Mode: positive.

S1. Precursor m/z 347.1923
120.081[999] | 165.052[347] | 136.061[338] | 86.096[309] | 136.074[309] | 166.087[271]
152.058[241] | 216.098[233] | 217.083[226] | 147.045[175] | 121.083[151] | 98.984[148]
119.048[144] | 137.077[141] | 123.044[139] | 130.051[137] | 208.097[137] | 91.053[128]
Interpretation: Tentative composition C14H27N4O6+. This spectrum alone may not be enough to confirm it. Estimated probability 0.64. Eluted at 33 s.
Fragment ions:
86.096 C5H12N+
91.053 C7H7+
119.048 C8H7O+
120.081 C8H10N+
123.044 C7H7O2+
130.051 C5H8NO3+
136.061 C4H10NO4+
136.074 C8H10NO+
208.097 C11H14NO3+ (C3H13N3O3 lost)
216.098 C8H14N3O4+ (C6H13NO2 lost)
217.083 C8H13N2O5+ (C6H14N2O lost)

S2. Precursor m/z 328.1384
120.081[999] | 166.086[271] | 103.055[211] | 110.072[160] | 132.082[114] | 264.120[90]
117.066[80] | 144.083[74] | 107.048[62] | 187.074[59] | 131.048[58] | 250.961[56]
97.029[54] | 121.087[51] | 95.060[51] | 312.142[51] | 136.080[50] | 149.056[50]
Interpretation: Tentative composition C15H22NO7+. Estimated probability 0.59. Eluted at 44 s.
Fragment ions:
97.029 C5H5O2+
103.055 C8H7+
107.048 C7H7O+
120.081 C8H10N+
131.048 C9H7O+ (C6H15NO6 lost)
166.086 C9H12NO2+ (C6H10O5 lost)
187.074 C12H11O2+ (C3H11NO5 lost)
264.120 C14H18NO4+ (CH2O2 + H2O lost)

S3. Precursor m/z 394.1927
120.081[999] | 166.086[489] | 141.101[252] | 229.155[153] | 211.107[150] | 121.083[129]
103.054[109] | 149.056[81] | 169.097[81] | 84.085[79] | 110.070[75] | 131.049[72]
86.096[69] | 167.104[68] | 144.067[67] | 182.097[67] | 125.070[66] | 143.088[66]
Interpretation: Low-mass fragments fit 120.081 C8H10N+, 86.096 C5H12N+. Eluted at 55 s.

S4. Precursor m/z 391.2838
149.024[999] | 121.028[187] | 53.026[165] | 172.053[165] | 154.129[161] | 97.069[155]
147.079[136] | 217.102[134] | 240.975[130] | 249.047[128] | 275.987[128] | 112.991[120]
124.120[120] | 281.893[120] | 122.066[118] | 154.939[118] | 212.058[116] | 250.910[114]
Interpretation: Tentative composition C24H39O4+. Much of the strong signal is not assigned to this ion. Eluted at 358 s.

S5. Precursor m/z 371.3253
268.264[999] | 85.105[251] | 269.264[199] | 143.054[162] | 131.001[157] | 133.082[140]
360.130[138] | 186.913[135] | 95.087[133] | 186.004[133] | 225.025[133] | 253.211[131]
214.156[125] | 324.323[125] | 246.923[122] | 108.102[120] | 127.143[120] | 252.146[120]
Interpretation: Ion formula C21H43N2O3+; adduct and structure open. A better scan would help confirm this. Much of the strong signal is not assigned to this ion. Eluted at 366 s.

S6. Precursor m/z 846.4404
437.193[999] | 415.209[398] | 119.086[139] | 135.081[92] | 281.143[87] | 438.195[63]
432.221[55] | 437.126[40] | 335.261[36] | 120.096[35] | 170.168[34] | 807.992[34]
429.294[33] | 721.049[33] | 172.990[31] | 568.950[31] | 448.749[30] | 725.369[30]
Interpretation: Tentative composition C48H64NO12+. Another ion of the same compound would help confirm this. Estimated probability 0.69. Eluted at 370 s.
Fragment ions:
119.086 C9H11+
135.081 C9H11O+
415.209 C24H31O6+
432.221 C20H34NO9+
437.193 C26H29O6+

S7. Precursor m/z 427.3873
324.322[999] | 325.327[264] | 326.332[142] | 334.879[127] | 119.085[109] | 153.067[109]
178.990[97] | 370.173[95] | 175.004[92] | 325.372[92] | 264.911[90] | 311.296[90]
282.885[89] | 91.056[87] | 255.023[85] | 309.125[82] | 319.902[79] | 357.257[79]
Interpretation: Ion formula C25H51N2O3+; adduct and structure open. A better scan would help confirm this. Much of the strong signal is not assigned to this ion. Eluted at 446 s.

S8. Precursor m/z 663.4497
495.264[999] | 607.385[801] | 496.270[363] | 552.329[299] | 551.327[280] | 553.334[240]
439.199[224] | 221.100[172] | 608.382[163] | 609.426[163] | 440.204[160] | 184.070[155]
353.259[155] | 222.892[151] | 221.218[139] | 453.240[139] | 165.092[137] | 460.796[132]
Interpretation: Tentative composition C42H64O4P+. Eluted at 448 s.

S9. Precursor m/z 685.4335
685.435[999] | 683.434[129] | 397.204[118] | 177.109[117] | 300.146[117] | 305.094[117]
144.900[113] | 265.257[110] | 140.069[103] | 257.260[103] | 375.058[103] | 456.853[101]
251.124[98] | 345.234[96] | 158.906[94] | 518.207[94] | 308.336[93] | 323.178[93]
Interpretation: Tentative composition C42H63NaO4P+. Another ion of the same compound would help confirm this. Eluted at 449 s.

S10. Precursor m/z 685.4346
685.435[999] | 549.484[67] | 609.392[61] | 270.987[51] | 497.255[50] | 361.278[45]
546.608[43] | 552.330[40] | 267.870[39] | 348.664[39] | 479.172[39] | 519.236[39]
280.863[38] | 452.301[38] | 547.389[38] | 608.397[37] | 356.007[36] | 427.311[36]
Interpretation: Ion formula C42H63NaO4P+; adduct and structure open. Another ion of the same compound would help confirm this. Eluted at 481 s.

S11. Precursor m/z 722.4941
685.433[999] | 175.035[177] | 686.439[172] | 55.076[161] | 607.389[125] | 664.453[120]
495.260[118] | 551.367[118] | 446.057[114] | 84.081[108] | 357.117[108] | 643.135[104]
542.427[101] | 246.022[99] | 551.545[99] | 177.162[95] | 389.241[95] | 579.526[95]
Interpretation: Mass differences fit C6H12O6 to 542.427. Low-mass fragments fit 84.081 C5H10N+. Eluted at 488 s.

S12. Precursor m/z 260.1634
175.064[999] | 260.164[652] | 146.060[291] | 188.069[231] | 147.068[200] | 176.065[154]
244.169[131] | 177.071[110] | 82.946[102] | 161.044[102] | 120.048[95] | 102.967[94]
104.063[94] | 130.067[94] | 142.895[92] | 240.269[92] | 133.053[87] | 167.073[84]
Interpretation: Ion formula C16H22NO2+; adduct and structure open. Eluted at 490 s.

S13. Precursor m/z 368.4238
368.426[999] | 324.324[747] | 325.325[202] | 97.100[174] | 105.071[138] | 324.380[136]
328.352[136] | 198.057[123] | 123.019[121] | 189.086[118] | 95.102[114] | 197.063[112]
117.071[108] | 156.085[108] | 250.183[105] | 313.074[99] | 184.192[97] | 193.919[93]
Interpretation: Tentative composition C25H54N+. A better scan would help confirm this. Much of the strong signal is not assigned to this ion. Eluted at 501 s.

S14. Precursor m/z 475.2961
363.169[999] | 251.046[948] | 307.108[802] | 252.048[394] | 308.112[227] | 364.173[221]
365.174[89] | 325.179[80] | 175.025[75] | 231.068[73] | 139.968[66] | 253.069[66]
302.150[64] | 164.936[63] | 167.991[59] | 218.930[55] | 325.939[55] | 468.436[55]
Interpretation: Tentative composition C28H44O4P+. A better scan would help confirm this. Estimated probability 0.81. Eluted at 504 s.
Structure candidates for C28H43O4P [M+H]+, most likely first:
bis(4-tert-butylphenyl) 2-ethylhexyl phosphate, CCCCC(CC)COP(=O)(Oc1ccc(C(C)(C)C)cc1)Oc1ccc(C(C)(C)C)cc1 (15%)
CC(C)(C)CC(C)(C)c1ccc(OP(=O)(O)Oc2ccc(C(C)(C)CC(C)(C)C)cc2)cc1 (13%)
bis(2,4-ditert-butylphenyl) hydrogen phosphate, CC(C)(C)c1ccc(OP(=O)(O)Oc2ccc(C(C)(C)C)cc2C(C)(C)C)c(C(C)(C)C)c1 (7%)
bis(4-octylphenyl) hydrogen phosphate, CCCCCCCCc1ccc(OP(=O)(O)Oc2ccc(CCCCCCCC)cc2)cc1 (4%)
not listed (61%)
Fragment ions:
307.108 C16H20O4P+ (C12H24 lost)
363.169 C20H28O4P+ (C8H16 lost)

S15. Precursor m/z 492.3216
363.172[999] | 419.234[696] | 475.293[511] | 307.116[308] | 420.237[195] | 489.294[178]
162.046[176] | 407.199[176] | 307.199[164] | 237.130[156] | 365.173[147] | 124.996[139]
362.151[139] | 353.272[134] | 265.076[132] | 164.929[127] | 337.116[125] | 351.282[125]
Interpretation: Tentative composition C30H42N3O3+. A better scan would help confirm this. Estimated probability 0.72. Eluted at 505 s.
Fragment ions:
307.199 C17H27N2O3+ (C13H15N lost)
363.172 C22H23N2O3+ (C8H19N lost)
419.234 C26H31N2O3+ (C4H11N lost)
475.293 C30H39N2O3+ (NH3 lost)

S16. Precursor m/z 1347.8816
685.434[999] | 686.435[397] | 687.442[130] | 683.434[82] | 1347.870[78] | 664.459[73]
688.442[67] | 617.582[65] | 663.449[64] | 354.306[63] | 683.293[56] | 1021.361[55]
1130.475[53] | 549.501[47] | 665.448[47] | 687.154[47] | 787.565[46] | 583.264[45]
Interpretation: Tentative composition C84H126NaO8P2+. Another ion of the same compound would help confirm this. Much of the strong signal is not assigned to this ion. Eluted at 508 s.

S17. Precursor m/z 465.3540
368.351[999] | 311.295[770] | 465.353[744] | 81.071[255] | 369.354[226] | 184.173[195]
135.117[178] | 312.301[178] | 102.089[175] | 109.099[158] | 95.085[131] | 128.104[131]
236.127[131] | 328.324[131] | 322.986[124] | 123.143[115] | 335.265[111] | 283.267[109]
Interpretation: Low-mass fragments fit 135.117 C10H15+, 95.085 C7H11+, 81.071 C6H9+. Eluted at 509 s.

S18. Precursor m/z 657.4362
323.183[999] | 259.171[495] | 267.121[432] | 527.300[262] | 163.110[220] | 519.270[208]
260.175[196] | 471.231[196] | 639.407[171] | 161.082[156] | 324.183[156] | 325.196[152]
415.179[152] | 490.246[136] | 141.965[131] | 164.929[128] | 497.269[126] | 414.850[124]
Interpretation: Tentative composition C39H61O8+. A better scan would help confirm this. Eluted at 513 s.

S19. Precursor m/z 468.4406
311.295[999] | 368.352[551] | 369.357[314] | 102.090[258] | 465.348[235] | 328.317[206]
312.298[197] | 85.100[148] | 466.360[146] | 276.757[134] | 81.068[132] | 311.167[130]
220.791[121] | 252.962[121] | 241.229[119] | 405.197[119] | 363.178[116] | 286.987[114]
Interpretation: Tentative composition C29H58NO3+. Estimated probability 0.83. Eluted at 514 s.
Fragment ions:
81.068 C6H9+
85.100 C6H13+
102.090 C5H12NO+
311.295 C20H39O2+ (C9H19NO lost)
328.317 C20H42NO2+ (C9H16O lost)
368.352 C23H46NO2+ (C6H12O lost)

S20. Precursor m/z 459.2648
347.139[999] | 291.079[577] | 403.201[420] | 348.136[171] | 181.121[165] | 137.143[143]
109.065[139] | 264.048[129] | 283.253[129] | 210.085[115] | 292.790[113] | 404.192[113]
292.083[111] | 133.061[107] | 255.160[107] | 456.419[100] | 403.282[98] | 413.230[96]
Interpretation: Mass differences fit C4H8 to 403.201. Low-mass fragments fit 109.065 C7H9O+. Eluted at 551 s.

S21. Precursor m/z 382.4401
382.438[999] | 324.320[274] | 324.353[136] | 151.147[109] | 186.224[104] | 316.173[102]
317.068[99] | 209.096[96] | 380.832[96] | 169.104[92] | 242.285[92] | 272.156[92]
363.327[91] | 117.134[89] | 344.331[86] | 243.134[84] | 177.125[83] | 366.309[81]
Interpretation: Tentative composition C26H56N+. Eluted at 561 s.

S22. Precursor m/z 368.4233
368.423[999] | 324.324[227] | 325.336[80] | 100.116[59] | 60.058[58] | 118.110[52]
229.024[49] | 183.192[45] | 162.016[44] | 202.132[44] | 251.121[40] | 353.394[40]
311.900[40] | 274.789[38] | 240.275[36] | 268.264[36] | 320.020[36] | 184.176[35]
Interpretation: Tentative composition C25H54N+. A better scan would help confirm this. Eluted at 564 s.

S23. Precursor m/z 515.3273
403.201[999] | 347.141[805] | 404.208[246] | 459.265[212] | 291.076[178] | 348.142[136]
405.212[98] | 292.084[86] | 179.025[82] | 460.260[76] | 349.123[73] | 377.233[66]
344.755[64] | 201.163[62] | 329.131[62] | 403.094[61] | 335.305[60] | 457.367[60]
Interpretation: C31H48O4P+; most likely C31H47O4P as [M+H]+. No structure assigned. Estimated probability 0.85. Eluted at 576 s.
Structure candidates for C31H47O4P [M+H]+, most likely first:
CC(=O)CP(=O)(Oc1ccc(C(C)(C)C)cc1C(C)(C)C)Oc1ccc(C(C)(C)C)cc1C(C)(C)C (in silico) (6%)
CC(C)(C)c1cc2c(c(C(C)(C)C)c1)OP(=O)(O)Oc1c(cc(C(C)(C)C)cc1C(C)(C)C)CCC2 (6%)
not listed (88%)
Fragment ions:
201.163 C15H21+
291.076 C15H16O4P+
329.131 C19H22O3P+ (C12H26O lost)
347.141 C19H24O4P+ (C12H24 lost)
403.201 C23H32O4P+ (C8H16 lost)
459.265 C27H40O4P+ (C4H8 lost)

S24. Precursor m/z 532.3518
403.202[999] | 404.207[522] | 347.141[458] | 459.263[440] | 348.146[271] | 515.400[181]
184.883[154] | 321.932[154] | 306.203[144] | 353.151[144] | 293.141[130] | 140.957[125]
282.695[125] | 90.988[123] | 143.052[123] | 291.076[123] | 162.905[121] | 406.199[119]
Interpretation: Tentative composition C31H51NO4P+. Another ion of the same compound would help confirm this. Eluted at 577 s.

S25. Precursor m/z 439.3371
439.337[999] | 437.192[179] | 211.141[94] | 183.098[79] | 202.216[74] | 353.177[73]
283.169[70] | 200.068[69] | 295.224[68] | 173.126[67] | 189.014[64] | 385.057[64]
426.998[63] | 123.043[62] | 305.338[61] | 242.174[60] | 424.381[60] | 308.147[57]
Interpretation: Tentative composition C24H48NaO5+. Another ion of the same compound would help confirm this. Eluted at 580 s.

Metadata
Organism or sample type: Pseudomonas aeruginosa
Acquired on: maXis
Preparation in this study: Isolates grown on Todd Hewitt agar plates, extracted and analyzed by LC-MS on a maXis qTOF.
Medium: Todd Hewitt agar
Material: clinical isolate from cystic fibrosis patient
Study: CF Strains Todd Hewitt Agar
Accession: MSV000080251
